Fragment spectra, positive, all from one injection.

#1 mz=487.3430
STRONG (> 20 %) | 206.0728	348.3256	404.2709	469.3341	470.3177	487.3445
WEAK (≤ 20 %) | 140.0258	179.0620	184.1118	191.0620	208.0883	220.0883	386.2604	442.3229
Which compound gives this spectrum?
Losses from the precursor: NH3 to 470.3177, H2O to 469.3341. Formula candidates: C30H48ClN2O+ 0.27. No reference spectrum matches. RT = 33.9 min

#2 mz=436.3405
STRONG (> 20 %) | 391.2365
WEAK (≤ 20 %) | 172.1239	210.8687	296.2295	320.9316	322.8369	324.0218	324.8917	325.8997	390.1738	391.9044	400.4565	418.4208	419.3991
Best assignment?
Tentative composition C26H46NO4+. Some main peaks are unassigned, so the spectrum may be mixed. RT = 34.1 min

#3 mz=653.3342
STRONG (> 20 %) | 117.0097	245.0930 [C11H18O4P+]	323.1763 [C18H28O3P+]	353.1869 [C19H30O4P+]	383.1969 [C20H32O5P+]	391.1059 [C16H25O7P2+]	417.1583 [C19H31O6P2+]	447.1687 [C20H33O7P2+]	653.3355 [C34H55O8P2+ (precursor)]
WEAK (≤ 20 %) | 189.0307 [C7H10O4P+]	211.0513 [C10H12O3P+]	241.0618 [C11H14O4P+]	361.0953 [C15H23O6P2+]	401.2075
What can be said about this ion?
Tentative composition C34H55O8P2+. Confidence 0.57. RT = 34.1 min

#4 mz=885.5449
STRONG (> 20 %) | 625.4961
WEAK (≤ 20 %) | 267.0862	285.1838	341.1925	527.3909	626.4371	700.6251	798.5288 [C47H74O10+•]	826.5477	849.6003	853.6595	866.7303	867.6163	868.7228
What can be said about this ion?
Ion C47H82O13P+, likely [M+H]+ of C47H81O13P; structure open. Class: Glycerophospholipids. A better scan would help confirm this. Confidence 0.92. RT = 34.2 min

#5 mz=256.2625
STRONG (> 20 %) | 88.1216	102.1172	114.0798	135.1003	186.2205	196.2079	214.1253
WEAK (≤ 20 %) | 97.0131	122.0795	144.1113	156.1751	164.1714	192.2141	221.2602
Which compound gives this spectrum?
Tentative composition C16H34NO+. RT = 34.3 min

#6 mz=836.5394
STRONG (> 20 %) | 651.5255	777.5056 [C44H74O9P+ (loss of C2H5NO)]	818.5508
WEAK (≤ 20 %) | 227.1341	496.4442	509.1767	552.3177	618.3824	695.5038	713.6958	738.5343	749.5950	793.5249	800.6663
Which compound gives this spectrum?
Tentative composition C46H79NO10P+. Class: Glycerophospholipids. Confidence 0.80. RT = 34.3 min

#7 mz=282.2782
STRONG (> 20 %) | 247.2416 [C18H31+ (loss of H2O + NH3)]	265.2521 [C18H33O+ (loss of NH3)]	282.2787 [C18H36NO+ (precursor)]
WEAK (≤ 20 %) | 95.0854 [C7H11+]	97.1011 [C7H13+]	100.0756 [C5H10NO+]	109.1010 [C8H13+]	111.1167 [C8H15+]	114.0912 [C6H12NO+]	121.1010 [C9H13+]	128.1067 [C7H14NO+]	135.1166 [C10H15+]	149.1322 [C11H17+]	163.1478
What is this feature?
Tentatively the lipid FA 18:1 amide (C18H35NO, [M+H]+). Confidence 0.53. RT = 34.5 min

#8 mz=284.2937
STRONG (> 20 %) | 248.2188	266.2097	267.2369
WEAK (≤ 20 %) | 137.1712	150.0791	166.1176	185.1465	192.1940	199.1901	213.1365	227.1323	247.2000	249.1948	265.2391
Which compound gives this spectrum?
Tentative composition C18H38NO+. A better scan would help confirm this. Some main peaks are unassigned, so the spectrum may be mixed. RT = 34.8 min

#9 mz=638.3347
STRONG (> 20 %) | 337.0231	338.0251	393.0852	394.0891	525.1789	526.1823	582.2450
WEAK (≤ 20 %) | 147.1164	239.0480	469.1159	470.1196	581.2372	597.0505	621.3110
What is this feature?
Tentative composition C33H54NO7P2+. This ion alone may not settle the call. Some main peaks are unassigned, so the spectrum may be mixed. RT = 34.8 min

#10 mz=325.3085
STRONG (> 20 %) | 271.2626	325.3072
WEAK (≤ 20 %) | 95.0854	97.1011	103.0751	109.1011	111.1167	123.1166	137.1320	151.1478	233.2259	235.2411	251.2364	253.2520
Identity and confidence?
Formula candidates: C21H41O2+ 0.88. Top candidate: [M+H]+ of C21H40O2. Under C21H41O2+: fragment formulas: 271.2626 C17H35O2+, 253.2520 C17H33O+, 137.1320 C10H17+, 123.1166 C9H15+, 111.1167 C8H15+, 109.1011 C8H13+, 97.1011 C7H13+, 95.0854 C7H11+. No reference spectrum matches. RT = 34.8 min

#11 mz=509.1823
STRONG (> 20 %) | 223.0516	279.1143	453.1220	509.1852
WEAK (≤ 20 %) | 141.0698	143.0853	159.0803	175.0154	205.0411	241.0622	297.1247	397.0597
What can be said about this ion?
Reads as metal adduct ion. Confidence 0.66. RT = 35.0 min

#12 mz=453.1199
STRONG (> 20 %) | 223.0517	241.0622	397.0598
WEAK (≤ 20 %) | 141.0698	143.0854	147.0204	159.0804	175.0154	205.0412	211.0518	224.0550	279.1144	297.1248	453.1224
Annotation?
Losses from the precursor: C4H8 to 397.0598. Fragments with one fitting formula: 143.0854 C11H11+. No confident formula. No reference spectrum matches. RT = 35.1 min

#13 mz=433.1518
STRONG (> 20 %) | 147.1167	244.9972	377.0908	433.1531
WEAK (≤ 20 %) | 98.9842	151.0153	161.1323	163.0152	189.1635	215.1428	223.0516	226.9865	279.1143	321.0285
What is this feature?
Losses from the precursor: C4H8 to 377.0908. Fragments with one fitting formula: 161.1323 C12H17+, 147.1167 C11H15+. Formula candidates: C19H31O7P2+ 0.25. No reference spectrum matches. RT = 35.2 min

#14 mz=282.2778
STRONG (> 20 %) | 247.2416 [C18H31+ (loss of H2O + NH3)]	265.2522 [C18H33O+ (loss of NH3)]	282.2788 [C18H36NO+ (precursor)]
WEAK (≤ 20 %) | 95.0855 [C7H11+]	97.1011 [C7H13+]	100.0757 [C5H10NO+]	109.1011 [C8H13+]	111.1168 [C8H15+]	114.0912 [C6H12NO+]	121.1011 [C9H13+]	128.1068 [C7H14NO+]	135.1167 [C10H15+]	149.1323 [C11H17+]	163.1479
Annotation?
Tentatively the lipid FA 18:1 amide (C18H35NO, [M+H]+). Confidence 0.53. RT = 35.5 min

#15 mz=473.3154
STRONG (> 20 %) | 361.1916 [C21H30O3P+]	417.2541 [C25H38O3P+ (loss of C4H8)]
WEAK (≤ 20 %) | 305.1295 [C17H22O3P+]	473.3164 [C29H46O3P+ (precursor)]
Identity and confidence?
Tentative composition C29H46O3P+. Class: Benzene and substituted derivatives. Confidence 0.72. RT = 35.6 min.
Chance of each structure for C29H45O3P [M+H]+: 30% CC(C)(C)c1ccc(OP(C)(=O)Oc2ccc(C(C)(C)C)cc2C(C)(C)C)c(C(C)(C)C)c1 | 11% bis(2,4-ditert-butylphenyl) methyl phosphite, COP(Oc1ccc(C(C)(C)C)cc1C(C)(C)C)Oc1ccc(C(C)(C)C)cc1C(C)(C)C | 4% Cc1cc(C(C)(C)C)c(OP(O)Oc2ccc(C(C)(C)C)cc2C(C)(C)C)c(C(C)(C)C)c1 | 3% Cc1cc(C(C)(C)C)cc(C(C)(C)C)c1OP(O)Oc1ccc(C(C)(C)C)cc1C(C)(C)C | 52% something else

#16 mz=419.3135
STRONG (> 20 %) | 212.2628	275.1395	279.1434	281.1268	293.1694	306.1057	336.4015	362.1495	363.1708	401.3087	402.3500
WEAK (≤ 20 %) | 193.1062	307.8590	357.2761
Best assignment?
The ion is C26H43O4+. A better scan would help confirm this. Some main peaks are unassigned, so the spectrum may be mixed. RT = 35.6 min

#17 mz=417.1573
STRONG (> 20 %) | 147.1165 [C11H15+]	229.0021 [C5H11O6P2+]	361.0955 [C15H23O6P2+ (loss of C4H8)]	417.1583 [C19H31O6P2+ (precursor)]
WEAK (≤ 20 %) | 117.0097	147.0202 [C5H8O3P+]	159.0802 [C11H11O+]	161.1321 [C12H17+]	165.0308	189.1633 [C14H21+]	215.1425 [C15H19O+]	223.0513 [C11H12O3P+]	279.1140 [C15H20O3P+]	305.0332 [C11H15O6P2+]
Annotation?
Ion C19H31O6P2+, likely [M+H]+ of C19H30O6P2; structure open. Confidence 0.81. RT = 35.7 min.
Chance of each structure for C19H30O6P2 [M+H]+: 50% CC(C)(C)c1ccc(OP2OCC3(COP(O)OC3)CO2)c(C(C)(C)C)c1 | 50% something else

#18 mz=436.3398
STRONG (> 20 %) | 322.8408	324.0320	324.9256	391.3202 [C25H43O3+ (loss of CH3NO)]	418.3087 [C26H42O4+•]	419.4659
WEAK (≤ 20 %) | 154.1184	192.1477	282.1540	325.8970	378.3887	382.3503	401.4588	420.3712
Annotation?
Tentative composition C26H46NO4+. Confidence 0.84. RT = 35.8 min.
Chance of each structure for C26H42O4 [M+NH4]+: 7% Maxacalcitol, C=C1C(=CC=C2CCCC3(C)C2CCC3C(C)OCCC(C)(C)O)CC(O)CC1O | 93% something else

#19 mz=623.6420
STRONG (> 20 %) | 312.3252 [C20H42NO+]	434.1566	435.1574
WEAK (≤ 20 %) | 133.9668	207.7701	260.9855	272.2078	280.1176	288.9702	437.2343	444.9785	511.1920	553.0816
Which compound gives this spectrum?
Tentative composition C40H83N2O2+. Confidence 0.77. RT = 35.9 min

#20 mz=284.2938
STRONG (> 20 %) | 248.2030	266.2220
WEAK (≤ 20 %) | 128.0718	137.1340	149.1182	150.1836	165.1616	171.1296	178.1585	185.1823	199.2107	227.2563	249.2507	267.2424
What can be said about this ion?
Tentative composition C18H38NO+. A better scan would help confirm this. Some main peaks are unassigned, so the spectrum may be mixed. RT = 35.9 min

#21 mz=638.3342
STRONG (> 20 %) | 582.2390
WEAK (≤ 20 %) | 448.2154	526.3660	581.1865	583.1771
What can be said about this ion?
Tentative composition C33H54NO7P2+. This ion alone may not settle the call. Some main peaks are unassigned, so the spectrum may be mixed. RT = 35.9 min

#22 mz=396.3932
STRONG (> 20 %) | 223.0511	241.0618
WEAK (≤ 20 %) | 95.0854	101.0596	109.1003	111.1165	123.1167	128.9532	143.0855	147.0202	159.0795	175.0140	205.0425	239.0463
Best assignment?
Fragments with one fitting formula: 111.1165 C8H15+, 109.1003 C8H13+. No confident formula. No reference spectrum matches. RT = 36.1 min

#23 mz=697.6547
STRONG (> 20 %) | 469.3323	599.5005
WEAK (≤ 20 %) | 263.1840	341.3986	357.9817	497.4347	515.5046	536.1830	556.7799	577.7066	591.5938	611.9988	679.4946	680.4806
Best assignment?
Tentative composition C44H86N2NaO2+. This ion alone may not settle the call. RT = 36.3 min

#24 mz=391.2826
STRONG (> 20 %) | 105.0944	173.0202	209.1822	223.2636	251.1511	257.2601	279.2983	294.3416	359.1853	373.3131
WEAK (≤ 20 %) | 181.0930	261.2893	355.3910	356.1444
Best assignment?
Tentative composition C24H39O4+. A better scan would help confirm this. RT = 36.3 min

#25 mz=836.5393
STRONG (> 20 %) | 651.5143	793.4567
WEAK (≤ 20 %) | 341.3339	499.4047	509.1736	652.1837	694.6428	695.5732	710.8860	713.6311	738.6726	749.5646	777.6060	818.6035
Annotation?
Tentatively the lipid PS 40:5;O (C46H80NO11P, [M+H-H2O]+). Confidence 0.56. RT = 36.4 min

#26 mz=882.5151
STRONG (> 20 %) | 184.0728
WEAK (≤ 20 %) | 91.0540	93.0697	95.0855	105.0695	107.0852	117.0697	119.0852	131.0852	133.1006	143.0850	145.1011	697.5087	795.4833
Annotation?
Fragments with one fitting formula: 145.1011 C11H13+, 133.1006 C10H13+, 131.0852 C10H11+, 119.0852 C9H11+, 117.0697 C9H9+, 107.0852 C8H11+, 105.0695 C8H9+, 95.0855 C7H11+, 93.0697 C7H9+, 91.0540 C7H7+. Possible markers: 91.0540 (benzyl or tropylium). No confident formula. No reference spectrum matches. RT = 36.5 min

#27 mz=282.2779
STRONG (> 20 %) | 247.2414 [C18H31+ (loss of H2O + NH3)]	265.2520 [C18H33O+ (loss of NH3)]	282.2786 [C18H36NO+ (precursor)]
WEAK (≤ 20 %) | 95.0854 [C7H11+]	97.1011 [C7H13+]	109.1010 [C8H13+]	111.1167 [C8H15+]	114.0911 [C6H12NO+]	121.1010 [C9H13+]	128.1067 [C7H14NO+]	135.1165 [C10H15+]	142.1223 [C8H16NO+]	149.1321 [C11H17+]	163.1477
Which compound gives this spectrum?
Tentatively the lipid FA 18:1 amide (C18H35NO, [M+H]+). Confidence 0.50. RT = 36.6 min

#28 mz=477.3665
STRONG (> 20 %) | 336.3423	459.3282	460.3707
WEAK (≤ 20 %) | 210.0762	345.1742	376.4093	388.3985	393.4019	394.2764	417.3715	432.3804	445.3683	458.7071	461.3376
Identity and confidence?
Tentative composition C28H49N2O4+. A better scan would help confirm this. Some main peaks are unassigned, so the spectrum may be mixed. RT = 36.6 min

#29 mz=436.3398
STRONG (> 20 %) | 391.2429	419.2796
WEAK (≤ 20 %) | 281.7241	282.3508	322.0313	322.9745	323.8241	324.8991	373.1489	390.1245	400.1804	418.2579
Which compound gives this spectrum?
Tentative composition C26H46NO4+. A better scan would help confirm this. Some main peaks are unassigned, so the spectrum may be mixed. RT = 36.9 min

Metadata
Organism: Mus musculus
Acquired on: LTQ Orbitrap Velos
Preparation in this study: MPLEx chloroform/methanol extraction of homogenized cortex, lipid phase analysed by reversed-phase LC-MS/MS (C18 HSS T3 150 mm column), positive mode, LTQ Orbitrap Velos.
Material: brain cortex
Treatment: wild-type West Nile virus
Strain: C57BL/6J
Extract: MPLEx chloroform/methanol, lipid phase
Method: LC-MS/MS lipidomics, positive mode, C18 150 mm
Time: 6 days
Study: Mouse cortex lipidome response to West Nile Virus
Keywords: omics, lipidomics, WNV
Repository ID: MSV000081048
